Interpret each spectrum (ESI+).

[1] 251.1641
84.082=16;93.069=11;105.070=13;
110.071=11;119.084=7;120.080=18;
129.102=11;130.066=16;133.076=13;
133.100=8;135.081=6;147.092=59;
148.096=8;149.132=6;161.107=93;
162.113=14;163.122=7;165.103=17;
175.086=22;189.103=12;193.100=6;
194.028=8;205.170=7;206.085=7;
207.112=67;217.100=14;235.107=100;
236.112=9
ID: Fragments with one fitting formula: 149.132 C11H17+, 135.081 C9H11O+, 133.100 C10H13+, 105.070 C8H9+, 93.069 C7H9+. RT = 3.3 min

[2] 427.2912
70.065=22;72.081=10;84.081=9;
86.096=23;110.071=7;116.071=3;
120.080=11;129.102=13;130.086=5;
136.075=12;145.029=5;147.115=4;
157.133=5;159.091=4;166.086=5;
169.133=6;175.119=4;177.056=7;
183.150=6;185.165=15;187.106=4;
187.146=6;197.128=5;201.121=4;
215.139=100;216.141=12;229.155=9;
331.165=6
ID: Ion formula probably C21H39N4O5+. Estimated probability 0.70. RT = 3.3 min.
Annotated peaks: 70.065 C4H8N+ | 72.081 C4H10N+ | 84.081 C5H10N+ | 86.096 C5H12N+ | 110.071 C5H8N3+ | 120.080 C8H10N+ | 129.102 C6H13N2O+ | 130.086 C6H12NO2+ | 136.075 C8H10NO+ | 145.029 C9H5O2+ | 157.133 C8H17N2O+ | 166.086 C9H12NO2+ | 169.133 C9H17N2O+ | 183.150 C10H19N2O+ | 185.165 C10H21N2O+ | 197.128 C10H17N2O2+ | 215.139 C10H19N2O3+ | 229.155 C11H21N2O3+

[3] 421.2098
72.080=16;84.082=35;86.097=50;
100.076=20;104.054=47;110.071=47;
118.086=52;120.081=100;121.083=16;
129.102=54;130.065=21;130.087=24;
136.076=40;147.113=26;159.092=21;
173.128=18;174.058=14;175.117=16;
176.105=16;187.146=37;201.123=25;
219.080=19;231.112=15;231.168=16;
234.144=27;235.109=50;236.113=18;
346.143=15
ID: Fragments with one fitting formula: 136.076 C8H10NO+, 130.087 C6H12NO2+, 130.065 C9H8N+, 120.081 C8H10N+, 118.086 C5H12NO2+, 100.076 C5H10NO+, 86.097 C5H12N+, 72.080 C4H10N+. Commonly read as 136.076 (tyrosine immonium), 130.065 (indole methylene), 120.081 (phenylalanine immonium), though other structures fit. RT = 3.4 min

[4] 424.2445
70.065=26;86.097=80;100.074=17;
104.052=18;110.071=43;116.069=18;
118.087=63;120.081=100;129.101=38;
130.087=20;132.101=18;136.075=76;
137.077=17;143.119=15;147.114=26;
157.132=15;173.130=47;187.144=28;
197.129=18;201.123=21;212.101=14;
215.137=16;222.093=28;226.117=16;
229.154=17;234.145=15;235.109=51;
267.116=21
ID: C21H34N3O6+; most likely C21H33N3O6 as [M+H]+. No structure assigned. Likely class: Carboxylic acids and derivatives. A better scan would help confirm this. Estimated probability 0.89. RT = 3.4 min.
Annotated peaks: 70.065 C4H8N+ | 110.071 C5H8N3+ | 118.087 C5H12NO2+ | 120.081 C8H10N+ | 129.101 C6H13N2O+ | 130.087 C6H12NO2+ | 132.101 C6H14NO2+ | 136.075 C8H10NO+ | 157.132 C8H17N2O+ | 187.144 C9H19N2O2+ | 197.129 C10H17N2O2+ | 201.123 C9H17N2O3+ | 212.101 C9H14N3O3+ | 226.117 C10H16N3O3+ | 229.154 C11H21N2O3+ | 234.145 C9H20N3O4+

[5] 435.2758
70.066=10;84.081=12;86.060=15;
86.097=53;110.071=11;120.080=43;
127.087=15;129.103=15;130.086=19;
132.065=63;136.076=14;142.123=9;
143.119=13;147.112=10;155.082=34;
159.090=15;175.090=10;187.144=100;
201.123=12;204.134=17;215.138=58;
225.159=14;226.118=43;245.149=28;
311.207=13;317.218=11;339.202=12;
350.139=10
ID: Fragments with one fitting formula: 147.112 C6H15N2O2+, 142.123 C8H16NO+, 136.076 C8H10NO+, 132.065 C5H10NO3+, 129.103 C6H13N2O+, 127.087 C6H11N2O+, 120.080 C8H10N+, 86.097 C5H12N+, 86.060 C4H8NO+, 84.081 C5H10N+. Commonly read as 120.080 (phenylalanine immonium), 86.097 (leucine or isoleucine immonium), though other structures fit. RT = 3.4 min

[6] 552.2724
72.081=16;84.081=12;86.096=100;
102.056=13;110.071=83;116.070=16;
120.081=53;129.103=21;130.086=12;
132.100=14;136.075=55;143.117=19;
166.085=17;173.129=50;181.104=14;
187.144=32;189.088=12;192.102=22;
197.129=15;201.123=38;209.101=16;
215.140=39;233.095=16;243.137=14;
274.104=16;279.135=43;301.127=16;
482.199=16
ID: Fragments with one fitting formula: 129.103 C6H13N2O+, 120.081 C8H10N+, 116.070 C5H10NO2+, 86.096 C5H12N+, 84.081 C5H10N+, 72.081 C4H10N+. Commonly read as 120.081 (phenylalanine immonium), 86.096 (leucine or isoleucine immonium), though other structures fit. RT = 3.4 min

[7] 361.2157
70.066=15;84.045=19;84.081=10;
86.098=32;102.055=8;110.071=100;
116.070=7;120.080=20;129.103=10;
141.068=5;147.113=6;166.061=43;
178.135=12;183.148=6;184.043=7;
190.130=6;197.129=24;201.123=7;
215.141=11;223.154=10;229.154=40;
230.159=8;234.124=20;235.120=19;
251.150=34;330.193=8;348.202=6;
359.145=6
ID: Fragments with one fitting formula: 129.103 C6H13N2O+, 120.080 C8H10N+, 116.070 C5H10NO2+, 102.055 C4H8NO2+, 84.081 C5H10N+, 70.066 C4H8N+. Commonly read as 120.080 (phenylalanine immonium), 70.066 (proline immonium), though other structures fit. RT = 3.4 min

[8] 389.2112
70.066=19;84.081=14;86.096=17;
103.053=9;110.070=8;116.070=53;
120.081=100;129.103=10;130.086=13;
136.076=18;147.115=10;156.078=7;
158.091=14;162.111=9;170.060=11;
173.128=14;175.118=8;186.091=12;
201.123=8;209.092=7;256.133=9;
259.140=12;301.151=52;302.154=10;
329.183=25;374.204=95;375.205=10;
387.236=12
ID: Fragments with one fitting formula: 136.076 C8H10NO+, 120.081 C8H10N+, 116.070 C5H10NO2+, 86.096 C5H12N+, 84.081 C5H10N+, 70.066 C4H8N+. Commonly read as 136.076 (tyrosine immonium), 120.081 (phenylalanine immonium), 86.096 (leucine or isoleucine immonium), though other structures fit. RT = 3.4 min

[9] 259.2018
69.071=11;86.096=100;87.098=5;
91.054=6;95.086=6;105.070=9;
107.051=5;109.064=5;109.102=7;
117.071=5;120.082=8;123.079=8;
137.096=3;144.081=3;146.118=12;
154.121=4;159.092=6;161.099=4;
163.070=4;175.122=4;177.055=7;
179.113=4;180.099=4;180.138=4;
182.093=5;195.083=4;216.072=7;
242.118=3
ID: Ion formula probably C13H27N2O3+. Likely class: Carboxylic acids and derivatives. Estimated probability 0.56. RT = 3.5 min.
Possible structures for C13H26N2O3 [M+H]+ (probability): 15% Leu-leu-ome, COC(=O)C(CC(C)C)NC(=O)C(N)CC(C)C | 85% something else
Annotated peaks: 69.071 C5H9+ | 86.096 C5H12N+ | 91.054 C7H7+ | 95.086 C7H11+ | 105.070 C8H9+ | 109.064 C7H9O+ | 117.071 C9H9+ | 123.079 C8H11O+ | 146.118 C7H16NO2+ | 180.138 C11H18NO+ loss of C2H9NO2

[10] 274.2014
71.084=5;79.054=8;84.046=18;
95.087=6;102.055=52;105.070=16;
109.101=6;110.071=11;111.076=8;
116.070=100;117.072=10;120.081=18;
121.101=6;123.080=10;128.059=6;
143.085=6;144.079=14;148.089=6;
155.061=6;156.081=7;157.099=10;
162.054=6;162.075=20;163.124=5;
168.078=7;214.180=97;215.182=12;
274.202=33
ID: C14H28NO4+; most likely C14H27NO4 as [M+H]+. No structure assigned. Likely class: Carboxylic acids and derivatives. Estimated probability 0.84. RT = 3.7 min.
Annotated peaks: 79.054 C6H7+ | 102.055 C4H8NO2+ | 105.070 C8H9+ | 109.101 C8H13+ | 116.070 C5H10NO2+ | 120.081 C8H10N+ | 121.101 C9H13+ | 123.080 C8H11O+ | 143.085 C11H11+ | 162.075 C6H12NO4+ | 214.180 C12H24NO2+ loss of C2H4O2 | 274.202 C14H28NO4+ precursor

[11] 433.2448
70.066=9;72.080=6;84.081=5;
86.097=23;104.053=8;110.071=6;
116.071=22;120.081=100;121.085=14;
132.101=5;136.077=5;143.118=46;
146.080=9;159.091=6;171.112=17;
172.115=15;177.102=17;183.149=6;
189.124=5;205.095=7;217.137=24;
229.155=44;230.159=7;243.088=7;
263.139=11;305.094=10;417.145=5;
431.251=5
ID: Fragments with one fitting formula: 159.091 C10H11N2+, 143.118 C7H15N2O+, 120.081 C8H10N+, 116.071 C5H10NO2+, 86.097 C5H12N+, 72.080 C4H10N+. Commonly read as 120.081 (phenylalanine immonium), 86.097 (leucine or isoleucine immonium), though other structures fit. RT = 3.7 min

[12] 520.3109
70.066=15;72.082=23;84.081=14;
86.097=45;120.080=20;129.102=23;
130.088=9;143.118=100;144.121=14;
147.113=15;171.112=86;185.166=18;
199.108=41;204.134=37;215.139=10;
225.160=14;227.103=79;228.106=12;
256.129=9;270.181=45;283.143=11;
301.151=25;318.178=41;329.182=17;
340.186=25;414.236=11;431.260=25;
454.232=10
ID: Ion formula probably C25H46NO10+. The call may need more than this one scan. Some main peaks are unassigned, so the spectrum may be mixed. RT = 3.7 min

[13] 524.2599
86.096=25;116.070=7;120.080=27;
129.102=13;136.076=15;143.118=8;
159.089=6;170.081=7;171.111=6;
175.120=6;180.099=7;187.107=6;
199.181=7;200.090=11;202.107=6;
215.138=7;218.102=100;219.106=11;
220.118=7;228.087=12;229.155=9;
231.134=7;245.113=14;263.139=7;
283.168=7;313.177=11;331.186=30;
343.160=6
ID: Fragments with one fitting formula: 136.076 C8H10NO+, 120.080 C8H10N+, 116.070 C5H10NO2+, 86.096 C5H12N+. Commonly read as 120.080 (phenylalanine immonium), 86.096 (leucine or isoleucine immonium), though other structures fit. RT = 3.7 min

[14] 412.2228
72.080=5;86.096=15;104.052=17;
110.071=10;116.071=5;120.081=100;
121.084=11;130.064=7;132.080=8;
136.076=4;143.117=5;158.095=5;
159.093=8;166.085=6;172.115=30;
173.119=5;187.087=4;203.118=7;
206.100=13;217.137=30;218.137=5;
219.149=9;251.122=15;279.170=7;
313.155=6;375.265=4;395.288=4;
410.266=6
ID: Fragments with one fitting formula: 130.064 C9H8N+, 120.081 C8H10N+, 86.096 C5H12N+. Commonly read as 120.081 (phenylalanine immonium), though other structures fit. RT = 3.8 min

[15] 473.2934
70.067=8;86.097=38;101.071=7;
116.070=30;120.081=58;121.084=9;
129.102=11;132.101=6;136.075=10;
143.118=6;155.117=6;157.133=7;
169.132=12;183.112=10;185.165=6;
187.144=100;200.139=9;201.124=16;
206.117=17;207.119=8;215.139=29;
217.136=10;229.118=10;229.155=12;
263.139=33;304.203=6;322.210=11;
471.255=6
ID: Fragments with one fitting formula: 143.118 C7H15N2O+, 120.081 C8H10N+, 116.070 C5H10NO2+, 101.071 C4H9N2O+, 86.097 C5H12N+. Commonly read as 120.081 (phenylalanine immonium), 86.097 (leucine or isoleucine immonium), though other structures fit. RT = 3.8 min

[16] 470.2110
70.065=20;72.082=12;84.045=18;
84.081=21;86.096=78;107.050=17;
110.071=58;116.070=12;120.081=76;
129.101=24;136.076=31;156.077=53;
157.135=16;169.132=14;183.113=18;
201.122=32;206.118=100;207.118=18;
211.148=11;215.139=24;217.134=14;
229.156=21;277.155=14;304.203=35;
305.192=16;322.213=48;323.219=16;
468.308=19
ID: Formula candidates: C25H32N3O4S+ 0.08. Fragments with one fitting formula: 136.076 C8H10NO+, 120.081 C8H10N+, 116.070 C5H10NO2+, 110.071 C5H8N3+, 86.096 C5H12N+, 84.081 C5H10N+, 84.045 C4H6NO+, 70.065 C4H8N+. Commonly read as 136.076 (tyrosine immonium), 120.081 (phenylalanine immonium), 110.071 (histidine immonium), though other structures fit. RT = 3.8 min

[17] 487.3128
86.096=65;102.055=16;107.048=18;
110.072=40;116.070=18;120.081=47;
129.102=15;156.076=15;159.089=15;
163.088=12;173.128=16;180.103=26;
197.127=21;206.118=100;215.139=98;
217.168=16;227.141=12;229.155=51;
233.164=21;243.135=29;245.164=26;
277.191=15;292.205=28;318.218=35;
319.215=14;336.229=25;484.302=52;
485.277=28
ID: Ion formula probably C23H43N4O7+. A better scan would help confirm this. Estimated probability 0.57. RT = 3.9 min.
Annotated peaks: 86.096 C5H12N+ | 102.055 C4H8NO2+ | 107.048 C7H7O+ | 110.072 C5H8N3+ | 116.070 C5H10NO2+ | 120.081 C8H10N+ | 129.102 C6H13N2O+ | 156.076 C6H10N3O2+ | 173.128 C8H17N2O2+ | 197.127 C10H17N2O2+ | 206.118 C12H16NO2+ | 215.139 C10H19N2O3+ | 217.168 C14H21N2+ | 229.155 C11H21N2O3+ | 233.164 C14H21N2O+ | 243.135 C11H19N2O4+ | 245.164 C15H21N2O+ | 277.191 C16H25N2O2+ | 292.205 C21H26N+ | 318.218 C20H30O3+• | 319.215 C19H29NO3+•

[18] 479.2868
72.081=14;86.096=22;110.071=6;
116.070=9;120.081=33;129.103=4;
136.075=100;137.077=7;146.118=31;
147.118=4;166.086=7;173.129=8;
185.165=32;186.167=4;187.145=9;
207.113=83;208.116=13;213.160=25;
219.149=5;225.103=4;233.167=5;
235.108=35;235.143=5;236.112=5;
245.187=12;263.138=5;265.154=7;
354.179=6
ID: Fragments with one fitting formula: 120.081 C8H10N+, 116.070 C5H10NO2+, 86.096 C5H12N+, 72.081 C4H10N+. Commonly read as 120.081 (phenylalanine immonium), 86.096 (leucine or isoleucine immonium), though other structures fit. RT = 3.9 min

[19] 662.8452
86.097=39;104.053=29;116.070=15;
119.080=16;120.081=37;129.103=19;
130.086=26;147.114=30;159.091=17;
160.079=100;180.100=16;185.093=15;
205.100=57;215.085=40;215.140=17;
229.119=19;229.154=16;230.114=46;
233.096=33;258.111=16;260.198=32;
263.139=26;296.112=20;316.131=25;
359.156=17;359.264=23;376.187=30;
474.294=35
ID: Fragments with one fitting formula: 159.091 C10H11N2+, 129.103 C6H13N2O+, 120.081 C8H10N+, 116.070 C5H10NO2+, 86.097 C5H12N+. Commonly read as 159.091 (tryptophan immonium), 120.081 (phenylalanine immonium), 86.097 (leucine or isoleucine immonium), though other structures fit. RT = 3.9 min

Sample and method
Sample origin: Mus musculus
MS platform: maXis
Study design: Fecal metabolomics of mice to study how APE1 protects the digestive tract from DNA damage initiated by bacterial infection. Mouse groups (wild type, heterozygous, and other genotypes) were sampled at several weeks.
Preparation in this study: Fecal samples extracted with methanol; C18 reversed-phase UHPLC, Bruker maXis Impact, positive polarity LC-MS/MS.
Extract: methanol
Method: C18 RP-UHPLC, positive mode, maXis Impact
Material: feces
Project: SEED Mouse Fecal
